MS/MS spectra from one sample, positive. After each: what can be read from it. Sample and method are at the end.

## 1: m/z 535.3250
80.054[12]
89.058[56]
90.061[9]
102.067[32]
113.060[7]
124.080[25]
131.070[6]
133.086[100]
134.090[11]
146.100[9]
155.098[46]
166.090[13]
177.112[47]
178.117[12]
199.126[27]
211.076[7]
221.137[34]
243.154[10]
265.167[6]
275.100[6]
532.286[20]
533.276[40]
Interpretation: Best ion formula, uncertain: C30H47O8+. This scan alone may not settle the call. Much of the strong signal is not assigned to this ion. Eluted at 3.7 min.

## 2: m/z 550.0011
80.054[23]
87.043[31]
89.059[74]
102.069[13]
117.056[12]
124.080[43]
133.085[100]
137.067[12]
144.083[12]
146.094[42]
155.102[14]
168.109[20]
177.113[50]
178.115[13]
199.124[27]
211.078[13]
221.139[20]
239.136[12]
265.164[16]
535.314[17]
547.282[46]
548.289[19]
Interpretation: Small ions: 89.059 C4H9O2+, 87.043 C4H7O2+. No formula scored well. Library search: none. Eluted at 3.7 min.

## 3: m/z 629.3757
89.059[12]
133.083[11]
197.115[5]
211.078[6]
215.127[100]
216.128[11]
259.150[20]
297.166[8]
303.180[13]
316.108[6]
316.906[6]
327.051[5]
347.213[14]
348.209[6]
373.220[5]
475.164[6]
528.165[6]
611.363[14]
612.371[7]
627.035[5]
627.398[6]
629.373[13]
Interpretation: Mass differences fit H2O to 611.363. Likely formula C29H56O14 ([M+H]+, ion C29H57O14+). This scan alone may not settle the call. Estimated probability 0.89. Eluted at 3.8 min.
Structure candidates for C29H56O14 [M+H]+, most likely first: O=C(O)CCCCCCCC(=O)OCCOCCOCCOCCOCCOCCOCCOCCOCCOCCO (in silico) 16%; other 84%

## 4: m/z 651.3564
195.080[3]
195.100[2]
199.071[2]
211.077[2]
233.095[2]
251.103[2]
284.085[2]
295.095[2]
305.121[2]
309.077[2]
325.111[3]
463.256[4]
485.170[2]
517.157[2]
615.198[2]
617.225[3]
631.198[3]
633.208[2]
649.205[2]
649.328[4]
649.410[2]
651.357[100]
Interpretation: Ion formula C29H56NaO14+; adduct and structure open. Another ion of the same compound would help confirm this. Eluted at 3.8 min.

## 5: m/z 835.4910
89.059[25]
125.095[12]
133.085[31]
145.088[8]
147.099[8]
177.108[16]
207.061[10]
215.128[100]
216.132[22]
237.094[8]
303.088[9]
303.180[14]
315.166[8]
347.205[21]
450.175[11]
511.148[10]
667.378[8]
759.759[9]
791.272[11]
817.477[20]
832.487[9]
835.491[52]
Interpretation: Mass differences fit H2O to 817.477. Small ions: 89.059 C4H9O2+. No formula scored well. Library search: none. Eluted at 3.8 min.

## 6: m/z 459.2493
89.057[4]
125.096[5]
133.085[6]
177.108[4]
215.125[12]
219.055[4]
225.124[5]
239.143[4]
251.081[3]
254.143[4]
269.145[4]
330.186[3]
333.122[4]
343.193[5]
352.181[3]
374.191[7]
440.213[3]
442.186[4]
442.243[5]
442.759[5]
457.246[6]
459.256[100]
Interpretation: Small ions: 125.096 C8H13O+. No formula scored well. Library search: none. Eluted at 3.8 min.

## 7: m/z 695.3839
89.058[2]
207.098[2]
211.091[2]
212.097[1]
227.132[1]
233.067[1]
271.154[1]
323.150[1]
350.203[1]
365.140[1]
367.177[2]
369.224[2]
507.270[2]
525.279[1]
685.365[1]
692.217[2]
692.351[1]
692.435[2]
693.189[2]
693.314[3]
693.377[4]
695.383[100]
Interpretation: Ion formula C31H60NaO15+; adduct and structure open. Another ion of the same compound would help confirm this. Eluted at 3.8 min.

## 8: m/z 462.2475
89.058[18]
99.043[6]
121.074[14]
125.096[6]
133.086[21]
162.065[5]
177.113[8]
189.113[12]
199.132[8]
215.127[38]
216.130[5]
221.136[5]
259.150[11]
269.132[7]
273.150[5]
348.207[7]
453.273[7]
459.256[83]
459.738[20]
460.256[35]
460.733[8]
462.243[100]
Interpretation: Small ions: 162.065 C8H8N3O+, 133.086 C6H13O3+, 125.096 C8H13O+. No formula scored well. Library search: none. Eluted at 3.8 min.

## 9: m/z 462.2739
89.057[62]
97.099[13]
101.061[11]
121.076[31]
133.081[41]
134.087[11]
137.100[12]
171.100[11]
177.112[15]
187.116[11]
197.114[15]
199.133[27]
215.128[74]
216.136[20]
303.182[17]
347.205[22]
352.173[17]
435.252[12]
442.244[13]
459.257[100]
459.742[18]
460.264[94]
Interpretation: Small ions: 121.076 C7H9N2+. No formula scored well. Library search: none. Eluted at 3.8 min.

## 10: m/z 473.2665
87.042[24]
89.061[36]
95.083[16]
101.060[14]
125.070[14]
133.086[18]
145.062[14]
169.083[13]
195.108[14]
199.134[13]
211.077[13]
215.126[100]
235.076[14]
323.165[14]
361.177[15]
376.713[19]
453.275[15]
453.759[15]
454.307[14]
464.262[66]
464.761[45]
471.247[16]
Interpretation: Small ions: 133.086 C6H13O3+, 101.060 C5H9O2+. No formula scored well. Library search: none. Eluted at 3.8 min.

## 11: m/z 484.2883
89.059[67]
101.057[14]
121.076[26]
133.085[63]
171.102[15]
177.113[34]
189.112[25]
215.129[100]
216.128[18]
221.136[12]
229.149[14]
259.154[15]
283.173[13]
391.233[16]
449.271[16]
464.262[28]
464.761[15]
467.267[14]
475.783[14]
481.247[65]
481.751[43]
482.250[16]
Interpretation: Best ion formula, uncertain: C25H42NO8+. This scan alone may not settle the call. Eluted at 3.8 min.

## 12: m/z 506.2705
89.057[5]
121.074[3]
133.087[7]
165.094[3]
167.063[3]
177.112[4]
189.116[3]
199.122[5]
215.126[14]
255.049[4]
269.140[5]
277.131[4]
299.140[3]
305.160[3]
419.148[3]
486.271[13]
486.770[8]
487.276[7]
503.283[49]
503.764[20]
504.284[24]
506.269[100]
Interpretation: Best ion formula, uncertain: C25H41NNaO8+. Another ion of the same compound would help confirm this. Eluted at 3.8 min.

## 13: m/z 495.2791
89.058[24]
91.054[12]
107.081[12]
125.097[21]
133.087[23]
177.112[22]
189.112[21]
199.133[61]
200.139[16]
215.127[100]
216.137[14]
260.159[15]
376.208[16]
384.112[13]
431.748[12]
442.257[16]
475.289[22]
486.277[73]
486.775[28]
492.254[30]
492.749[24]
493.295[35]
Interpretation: Best ion formula, uncertain: C23H43O11+. This scan alone may not settle the call. Eluted at 3.8 min.

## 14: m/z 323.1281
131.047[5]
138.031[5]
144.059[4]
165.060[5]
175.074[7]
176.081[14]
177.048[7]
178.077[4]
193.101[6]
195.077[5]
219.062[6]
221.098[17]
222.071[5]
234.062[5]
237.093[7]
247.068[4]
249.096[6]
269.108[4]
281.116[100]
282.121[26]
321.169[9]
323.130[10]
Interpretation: Likely formula C20H18O4 ([M+H]+, ion C20H19O4+). Estimated probability 0.81. Eluted at 3.9 min.

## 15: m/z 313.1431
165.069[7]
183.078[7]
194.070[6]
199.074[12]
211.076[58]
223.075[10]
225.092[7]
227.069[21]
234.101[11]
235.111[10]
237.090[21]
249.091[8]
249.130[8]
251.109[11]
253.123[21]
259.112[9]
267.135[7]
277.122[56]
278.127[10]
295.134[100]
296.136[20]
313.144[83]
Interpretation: Mass differences fit 2 H2O to 277.122, C2H4O2 to 253.123. Likely formula C19H20O4 ([M+H]+, ion C19H21O4+). Estimated probability 0.94. Eluted at 3.9 min.
Structure candidates for C19H20O4 [M+H]+, most likely first: O=C1CCCCc2ccc(O)c(c2)-c2cc(ccc2O)CC1O 16%; O=C1CCc2ccc(O)c(c2)-c2cc(ccc2O)CCC(O)C1 5%; other 79%

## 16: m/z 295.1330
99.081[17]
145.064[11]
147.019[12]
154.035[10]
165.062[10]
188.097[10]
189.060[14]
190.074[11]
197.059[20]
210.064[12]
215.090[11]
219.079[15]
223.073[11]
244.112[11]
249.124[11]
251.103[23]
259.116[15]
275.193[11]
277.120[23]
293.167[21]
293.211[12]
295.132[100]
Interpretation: Best ion formula, uncertain: C19H19O3+. Eluted at 3.9 min.

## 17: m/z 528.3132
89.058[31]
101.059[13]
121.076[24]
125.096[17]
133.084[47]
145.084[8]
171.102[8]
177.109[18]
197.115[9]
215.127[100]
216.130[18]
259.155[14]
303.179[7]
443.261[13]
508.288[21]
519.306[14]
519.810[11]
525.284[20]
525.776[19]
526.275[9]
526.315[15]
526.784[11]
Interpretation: Small ions: 171.102 C9H15O3+, 121.076 C7H9N2+. No formula scored well. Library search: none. Eluted at 3.9 min.

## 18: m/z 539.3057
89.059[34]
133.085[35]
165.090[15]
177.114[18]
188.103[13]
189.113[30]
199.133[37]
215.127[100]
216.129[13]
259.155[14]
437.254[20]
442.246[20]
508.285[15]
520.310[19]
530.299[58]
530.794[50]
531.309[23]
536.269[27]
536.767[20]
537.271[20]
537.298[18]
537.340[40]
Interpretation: Small ions: 89.059 C4H9O2+. No formula scored well. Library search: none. Eluted at 3.9 min.

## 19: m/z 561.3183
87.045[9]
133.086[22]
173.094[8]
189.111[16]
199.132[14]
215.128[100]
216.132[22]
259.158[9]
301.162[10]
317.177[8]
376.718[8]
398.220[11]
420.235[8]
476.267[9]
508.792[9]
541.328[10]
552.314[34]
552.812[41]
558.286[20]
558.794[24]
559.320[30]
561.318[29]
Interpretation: Small ions: 133.086 C6H13O3+. No formula scored well. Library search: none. Eluted at 3.9 min.

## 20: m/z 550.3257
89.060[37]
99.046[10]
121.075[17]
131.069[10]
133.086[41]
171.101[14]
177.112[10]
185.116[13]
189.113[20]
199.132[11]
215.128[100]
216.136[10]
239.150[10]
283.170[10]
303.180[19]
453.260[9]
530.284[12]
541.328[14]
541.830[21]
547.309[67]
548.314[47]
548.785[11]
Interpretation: Small ions: 133.086 C6H13O3+, 121.075 C7H9N2+. No formula scored well. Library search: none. Eluted at 3.9 min.

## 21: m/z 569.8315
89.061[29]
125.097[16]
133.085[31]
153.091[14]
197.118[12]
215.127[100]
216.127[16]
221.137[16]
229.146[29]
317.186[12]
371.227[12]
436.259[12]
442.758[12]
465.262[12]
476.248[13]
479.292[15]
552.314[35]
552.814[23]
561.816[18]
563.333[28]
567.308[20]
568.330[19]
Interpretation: Small ions: 153.091 C9H13O2+, 125.097 C8H13O+. No formula scored well. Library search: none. Eluted at 3.9 min.

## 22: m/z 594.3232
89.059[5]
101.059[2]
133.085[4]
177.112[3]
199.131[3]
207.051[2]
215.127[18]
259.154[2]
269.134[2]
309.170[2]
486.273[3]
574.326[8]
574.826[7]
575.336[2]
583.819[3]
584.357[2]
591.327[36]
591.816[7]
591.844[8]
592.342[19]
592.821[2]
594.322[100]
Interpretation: Best ion formula, uncertain: C24H49N3NaO12+. Another ion of the same compound would help confirm this. Eluted at 3.9 min.
